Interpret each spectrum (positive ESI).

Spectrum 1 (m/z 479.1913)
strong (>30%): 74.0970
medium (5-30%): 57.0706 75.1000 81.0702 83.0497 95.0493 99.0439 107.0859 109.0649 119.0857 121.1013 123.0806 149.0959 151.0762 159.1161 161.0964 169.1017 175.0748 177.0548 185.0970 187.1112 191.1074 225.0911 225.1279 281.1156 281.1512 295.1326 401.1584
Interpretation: By mass alone: 169.1017 C13H13+, 151.0762 C9H11O2+, 123.0806 C8H11O+, 121.1013 C9H13+, 119.0857 C9H11+, 109.0649 C7H9O+, 107.0859 C8H11+, 99.0439 C5H7O2+, 95.0493 C6H7O+, 83.0497 C5H7O+, 81.0702 C6H9+, 74.0970 C4H12N+. Formula: undetermined. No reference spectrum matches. Retention time: 6.1 min.

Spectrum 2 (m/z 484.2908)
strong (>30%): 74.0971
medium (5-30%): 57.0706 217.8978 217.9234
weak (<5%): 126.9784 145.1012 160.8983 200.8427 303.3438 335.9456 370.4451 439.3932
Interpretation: By mass alone: 74.0971 C4H12N+. Formula candidates: C25H42NO8+ (35% of fragment height). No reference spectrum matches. Retention time: 8.8 min.

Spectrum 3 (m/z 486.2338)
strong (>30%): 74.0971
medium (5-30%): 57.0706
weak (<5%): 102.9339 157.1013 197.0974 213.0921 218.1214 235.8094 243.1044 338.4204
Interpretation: By mass alone: 74.0971 C4H12N+, 57.0706 C4H9+. Formula candidates: C23H36NO10+ (78% of fragment height). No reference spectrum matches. Retention time: 3.6 min.

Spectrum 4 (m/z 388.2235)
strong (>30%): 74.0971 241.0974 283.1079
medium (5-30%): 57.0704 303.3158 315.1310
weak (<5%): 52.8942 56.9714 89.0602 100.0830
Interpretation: Formula candidates: C21H30N3O4+ (56% of fragment height). The first would be C21H29N3O4 as [M+H]+. Under C21H30N3O4+: fragments: 241.0974 C14H13N2O2+, 74.0971 C4H12N+, 57.0704 C4H9+. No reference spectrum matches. Retention time: 8.5 min.

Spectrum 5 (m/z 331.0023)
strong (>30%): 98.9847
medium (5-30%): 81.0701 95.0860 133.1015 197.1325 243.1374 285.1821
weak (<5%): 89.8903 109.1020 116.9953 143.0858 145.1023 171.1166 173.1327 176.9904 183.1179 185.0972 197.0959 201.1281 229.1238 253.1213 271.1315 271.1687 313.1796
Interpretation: By mass alone: 95.0860 C7H11+, 81.0701 C6H9+. Formula: undetermined. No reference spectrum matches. Retention time: 8.8 min.

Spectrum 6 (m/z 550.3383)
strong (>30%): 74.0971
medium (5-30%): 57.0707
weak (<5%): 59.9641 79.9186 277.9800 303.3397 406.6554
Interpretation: By mass alone: 74.0971 C4H12N+. Formula candidates: C30H48NO8+ (45% of fragment height). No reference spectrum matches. Retention time: 8.6 min.

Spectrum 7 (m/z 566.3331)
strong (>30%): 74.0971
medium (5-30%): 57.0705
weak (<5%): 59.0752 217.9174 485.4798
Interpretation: Formula candidates: C30H48NO9+ (75% of fragment height). Under C30H48NO9+: main product ions: 74.0971 C4H12N+, 57.0705 C4H9+. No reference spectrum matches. Retention time: 8.6 min.

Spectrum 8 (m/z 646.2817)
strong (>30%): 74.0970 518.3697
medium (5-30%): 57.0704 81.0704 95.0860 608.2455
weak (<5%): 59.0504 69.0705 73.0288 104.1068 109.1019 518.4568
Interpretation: By mass alone: 95.0860 C7H11+, 81.0704 C6H9+, 74.0970 C4H12N+, 57.0704 C4H9+. Formula: undetermined. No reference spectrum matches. Retention time: 8.3 min.

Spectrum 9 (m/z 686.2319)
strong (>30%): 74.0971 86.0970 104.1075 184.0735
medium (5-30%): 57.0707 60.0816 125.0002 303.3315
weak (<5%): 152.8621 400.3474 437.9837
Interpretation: By mass alone: 104.1075 C5H14NO+, 86.0970 C5H12N+, 74.0971 C4H12N+. Commonly read as 104.1075 (choline), though other structures fit. Formula: undetermined. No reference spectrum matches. Retention time: 8.5 min.

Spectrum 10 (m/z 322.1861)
strong (>30%): 74.0970 [C4H12N+]
medium (5-30%): 57.0705 [C4H9+] 69.0341 [C4H5O+] 95.0492 [C6H7O+] 124.0763 [C7H10NO+] 140.0370 143.0860 [C11H11+] 145.1008 [C11H13+] 159.1168 [C12H15+] 161.0957 [C11H13O+] 189.0918 [C12H13O2+] 216.1053 218.2151 220.0979 [C12H14NO3+] 230.1197 244.0991 244.1341 248.1337 258.1143 262.1085 276.1248 276.1607 286.1104 290.1017 290.1370 303.3334 304.1192 304.1556
Interpretation: Tentative composition C14H28NO7+. Another ion of the same compound would help confirm this. Retention time: 3.7 min.

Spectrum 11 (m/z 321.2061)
strong (>30%): 119.0864 [C9H11+] 131.0856 [C10H11+] 133.1015 [C10H13+] 145.1012 [C11H13+] 169.1012 [C13H13+] 187.1483 [C14H19+] 201.1640 [C15H21+] 211.1481 [C16H19+] 229.1585 321.2071 [C19H29O4+ (precursor)]
medium (5-30%): 67.0548 [C5H7+] 81.0706 [C6H9+] 91.0547 [C7H7+] 93.0703 [C7H9+] 95.0861 [C7H11+] 105.0701 [C8H9+] 117.0701 [C9H9+] 129.0702 [C10H9+] 143.0861 [C11H11+] 147.1170 [C11H15+] 155.0859 [C12H11+] 157.1011 [C12H13+] 159.1165 [C12H15+] 173.0961 [C12H13O+] 183.1165 185.1319 187.1120 [C13H15O+] 201.1280 [C14H17O+]
Interpretation: Likely formula C19H28O4 ([M+H]+, ion C19H29O4+). Retention time: 7.9 min.

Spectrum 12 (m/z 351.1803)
strong (>30%): 95.0861 [C7H11+] 105.0703 [C8H9+] 107.0860 [C8H11+] 119.0858 [C9H11+] 157.1017 [C12H13+] 159.1173 [C12H15+] 171.1171 [C13H15+] 185.0966 [C13H13O+] 185.1330 [C14H17+] 189.0915 [C12H13O2+] 199.1114 213.1273 [C15H17O+] 231.1380 [C15H19O2+] 259.1338 [C16H19O3+ loss of C3H8O3] 287.1639 319.2259
medium (5-30%): 74.0972 147.1173 [C11H15+] 175.1124 [C12H15O+] 187.1118 [C13H15O+] 189.1273 [C13H17O+] 203.1071 [C13H15O2+] 213.0922 217.0860 [C13H13O3+] 231.1019 [C14H15O3+] 245.1174 [C15H17O3+] 255.1371 259.1684
Interpretation: Likely formula C19H26O6 ([M+H]+, ion C19H27O6+). Retention time: 7.0 min.

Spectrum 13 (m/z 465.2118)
strong (>30%): 74.0971 218.0555
medium (5-30%): 57.0706 [C4H9+] 75.1004 83.0500 [C5H7O+] 93.0702 [C7H9+] 95.0499 [C6H7O+] 97.0656 [C6H9O+] 105.0703 [C8H9+] 107.0858 [C8H11+] 119.0857 [C9H11+] 121.1015 [C9H13+] 135.0804 [C9H11O+] 145.1019 [C11H13+] 147.0811 [C10H11O+] 151.0757 [C9H11O2+] 161.0600 [C10H9O2+] 171.1169 [C13H15+] 185.1324 [C14H17+] 199.1117 [C14H15O+] 201.0907 211.1119 [C15H15O+] 215.1066 [C14H15O2+] 253.1211 265.1234 303.3170 313.1430 387.1406
Interpretation: Tentative composition C24H33O9+. Retention time: 6.3 min.
Candidates for C24H32O9 [M+H]+, with the chance of each: 0.18 Renillafoulin A, CC(=O)OC1CCC(C)=CC2OC(=O)C(C)C2(O)C(OC(C)=O)C2C(C)(O)C(=O)C=CC12C; 0.09 CC(=O)OC1CCC(C)=CC2OC(=O)C3(C)OC23C(O)C2C3(C)OC3CC(OC(C)=O)C12C; 0.73 something else

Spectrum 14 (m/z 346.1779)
strong (>30%): 74.0970 [C4H12N+]
medium (5-30%): 57.0707 [C4H9+] 187.0164 [C9H8KO2+] 215.0472 [C11H12KO2+]
weak (<5%): 82.9160 83.9332 86.0983 105.0700 107.0859 135.0803 240.1051 240.1451 268.1419 286.1143 286.1474 300.1631 328.1573
Interpretation: Tentative composition C18H29KNO3+. Retention time: 6.2 min.

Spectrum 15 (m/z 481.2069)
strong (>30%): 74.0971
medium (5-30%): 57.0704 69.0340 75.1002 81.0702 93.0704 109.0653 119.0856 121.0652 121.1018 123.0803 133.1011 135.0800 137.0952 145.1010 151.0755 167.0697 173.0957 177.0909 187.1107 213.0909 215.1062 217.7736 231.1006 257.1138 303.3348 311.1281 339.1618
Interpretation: By mass alone: 121.1018 C9H13+, 121.0652 C8H9O+, 119.0856 C9H11+, 109.0653 C7H9O+, 93.0704 C7H9+, 81.0702 C6H9+, 74.0971 C4H12N+, 69.0340 C4H5O+, 57.0704 C4H9+. Formula: undetermined. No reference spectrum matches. Retention time: 5.6 min.

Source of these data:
Acquired on: Q Exactive HF
Sample metadata: run type: blank; method: LC-MS/MS positive mode, Q Exactive HF
Dataset: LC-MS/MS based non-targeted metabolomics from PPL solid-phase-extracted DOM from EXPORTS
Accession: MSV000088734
